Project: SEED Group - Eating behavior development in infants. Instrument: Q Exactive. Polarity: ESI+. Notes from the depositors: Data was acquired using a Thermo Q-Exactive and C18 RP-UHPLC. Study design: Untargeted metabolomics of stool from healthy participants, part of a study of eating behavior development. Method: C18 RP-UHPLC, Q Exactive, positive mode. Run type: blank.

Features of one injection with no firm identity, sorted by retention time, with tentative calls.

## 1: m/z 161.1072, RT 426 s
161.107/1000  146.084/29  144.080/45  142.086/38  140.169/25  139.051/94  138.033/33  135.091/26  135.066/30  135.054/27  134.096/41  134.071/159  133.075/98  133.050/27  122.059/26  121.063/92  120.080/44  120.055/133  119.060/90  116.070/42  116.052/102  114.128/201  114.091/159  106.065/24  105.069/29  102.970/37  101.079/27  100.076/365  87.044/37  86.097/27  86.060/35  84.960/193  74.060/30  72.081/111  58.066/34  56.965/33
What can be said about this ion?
Tentative composition C10H13N2+. The call may need more than this one scan.

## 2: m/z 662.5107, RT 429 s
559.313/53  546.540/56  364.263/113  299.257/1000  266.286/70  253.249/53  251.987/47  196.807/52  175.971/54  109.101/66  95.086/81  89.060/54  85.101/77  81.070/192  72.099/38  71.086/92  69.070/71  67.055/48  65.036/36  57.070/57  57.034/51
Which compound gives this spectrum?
Composition C36H73NO7P+; not identified further.

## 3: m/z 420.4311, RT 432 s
420.431/1000[C27H54N3+ precursor]  348.346/44  336.346/29  335.341/479[C22H43N2+ loss of C5H11N]  320.127/25  227.201/269  155.836/21  155.010/23  123.117/22[C9H15+]  119.854/23  90.977/33  89.060/27  86.097/119[C5H12N+]  81.070/21[C6H9+]  71.086/35[C5H11+]  55.904/17
Annotation?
Tentative composition C27H54N3+. Confidence 0.61.

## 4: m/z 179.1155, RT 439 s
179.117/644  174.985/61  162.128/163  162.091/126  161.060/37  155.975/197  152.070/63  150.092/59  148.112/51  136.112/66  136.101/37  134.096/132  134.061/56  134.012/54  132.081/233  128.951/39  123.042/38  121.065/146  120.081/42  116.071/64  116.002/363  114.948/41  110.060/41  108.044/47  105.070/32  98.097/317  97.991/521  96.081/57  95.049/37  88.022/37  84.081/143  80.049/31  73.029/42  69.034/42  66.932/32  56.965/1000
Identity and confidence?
Fragments with one fitting formula: 162.091 C10H12NO+, 98.097 C6H12N+, 96.081 C6H10N+, 84.081 C5H10N+.

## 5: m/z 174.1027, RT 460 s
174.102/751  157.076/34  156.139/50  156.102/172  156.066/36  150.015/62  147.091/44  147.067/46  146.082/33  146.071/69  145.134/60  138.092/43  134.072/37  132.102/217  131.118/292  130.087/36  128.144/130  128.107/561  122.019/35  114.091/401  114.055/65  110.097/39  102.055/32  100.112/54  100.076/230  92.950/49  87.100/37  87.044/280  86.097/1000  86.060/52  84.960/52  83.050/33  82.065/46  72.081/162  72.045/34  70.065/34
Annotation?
Fragments with one fitting formula: 146.071 C8H8N3+, 100.112 C6H14N+, 86.097 C5H12N+. Possible markers: 86.097 (leucine or isoleucine immonium).

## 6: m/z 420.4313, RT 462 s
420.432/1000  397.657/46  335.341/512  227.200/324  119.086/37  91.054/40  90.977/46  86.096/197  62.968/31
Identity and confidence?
Tentative composition C27H54N3+.

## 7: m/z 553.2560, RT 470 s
553.256/1000[C33H38NaO6+ precursor]  534.150/33  419.178/45  227.201/239[C14H27O2+]  146.180/26
Annotation?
Tentative composition C33H38NaO6+. Confidence 0.54.
Structure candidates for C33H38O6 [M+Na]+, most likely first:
  Glycerol phenylbutyrate, O=C(CCCc1ccccc1)OCC(COC(=O)CCCc1ccccc1)OC(=O)CCCc1ccccc1: 0.30
  other: 0.70

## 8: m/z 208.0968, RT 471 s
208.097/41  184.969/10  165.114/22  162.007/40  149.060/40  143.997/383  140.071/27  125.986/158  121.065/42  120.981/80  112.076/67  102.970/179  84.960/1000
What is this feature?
Reads as calcium adduct ion (CaC5H18N3O3+). Confidence 0.67.

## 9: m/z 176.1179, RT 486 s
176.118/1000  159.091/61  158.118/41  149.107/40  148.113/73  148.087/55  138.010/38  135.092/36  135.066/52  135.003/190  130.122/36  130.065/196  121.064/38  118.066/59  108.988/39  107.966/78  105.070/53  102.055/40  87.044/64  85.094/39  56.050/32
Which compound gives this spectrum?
C10H14N3+; most likely C10H13N3 as [M+H]+. No structure assigned.

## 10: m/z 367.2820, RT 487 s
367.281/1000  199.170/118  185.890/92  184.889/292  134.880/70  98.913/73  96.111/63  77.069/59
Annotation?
Composition C20H40NaO4+; not identified further. This ion alone may not settle the call.

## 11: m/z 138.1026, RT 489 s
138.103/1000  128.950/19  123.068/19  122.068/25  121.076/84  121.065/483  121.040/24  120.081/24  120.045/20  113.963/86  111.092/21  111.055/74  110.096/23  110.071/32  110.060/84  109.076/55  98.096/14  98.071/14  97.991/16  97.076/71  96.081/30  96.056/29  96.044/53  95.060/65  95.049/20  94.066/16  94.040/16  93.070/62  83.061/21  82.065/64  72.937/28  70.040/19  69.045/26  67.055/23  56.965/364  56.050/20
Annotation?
C7H12N3+; most likely C7H11N3 as [M+H]+. No structure assigned.

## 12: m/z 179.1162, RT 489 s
179.117/1000[C10H15N2O+ precursor]  175.943/57  162.127/203  162.091/360[C10H12NO+ loss of NH3]  161.108/98[C10H13N2+ loss of H2O]  155.975/291  154.989/66  152.070/99  150.091/64[C9H12NO+ loss of CH3N]  148.112/79  138.091/65[C8H12NO+ loss of C2H3N]  137.107/54[C8H13N2+ loss of C2H2O]  136.112/64[C9H14N+ loss of HNCO]  132.081/323[C9H10N+ loss of CH5NO]  126.972/50  123.091/58[C7H11N2+ loss of C3H4O]  123.080/63[C8H11O+ loss of C2H4N2]  121.065/237[C8H9O+ loss of C2H6N2]  120.081/69[C8H10N+ loss of C2H5NO]  112.076/57[C6H10NO+ loss of C4H5N]  109.010/48  105.070/67[C8H9+ loss of C2H6N2O]  98.096/280[C6H12N+ loss of C4H3NO]  97.991/58  95.013/45  84.081/265[C5H10N+ loss of C5H5NO]  75.035/42  56.965/113  53.909/49
Best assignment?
Tentative composition C10H15N2O+. Confidence 0.80.

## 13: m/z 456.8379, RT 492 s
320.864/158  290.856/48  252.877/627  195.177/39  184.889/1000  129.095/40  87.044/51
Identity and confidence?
Reads as inorganic or metal-containing ion. Confidence 0.80.

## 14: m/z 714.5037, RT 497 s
712.941/78  573.486/122[C35H66NaO4+]  551.507/101  456.524/74  300.096/65  253.807/65  164.008/1000[C2H8NNaO4P+]  125.999/60  120.966/890  109.102/65[C8H13+]  95.085/106[C7H11+]  85.101/69[C6H13+]  81.070/64[C6H9+]  71.086/66[C5H11+]  69.094/61  69.070/63[C5H9+]  57.070/55[C4H9+]  52.927/45
Identity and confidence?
C37H74NNaO8P+; most likely C37H74NO8P as [M+Na]+. No structure assigned. Class: Glycerophospholipids. Confidence 0.94.

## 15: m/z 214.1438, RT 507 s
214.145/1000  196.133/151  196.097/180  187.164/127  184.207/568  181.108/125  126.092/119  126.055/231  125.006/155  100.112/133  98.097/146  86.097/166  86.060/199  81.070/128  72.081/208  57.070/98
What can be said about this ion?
Losses from the precursor: H2O to 196.133. Fragments with one fitting formula: 126.092 C7H12NO+, 126.055 C6H8NO2+, 98.097 C6H12N+, 86.097 C5H12N+, 86.060 C4H8NO+, 81.070 C6H9+, 72.081 C4H10N+. Possible markers: 86.097 (leucine or isoleucine immonium).

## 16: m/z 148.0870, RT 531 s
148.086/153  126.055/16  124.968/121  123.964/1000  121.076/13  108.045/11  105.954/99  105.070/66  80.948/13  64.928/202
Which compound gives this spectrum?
Tentative composition C8H10N3+. This ion alone may not settle the call. Much of the strong signal is not assigned to this ion.
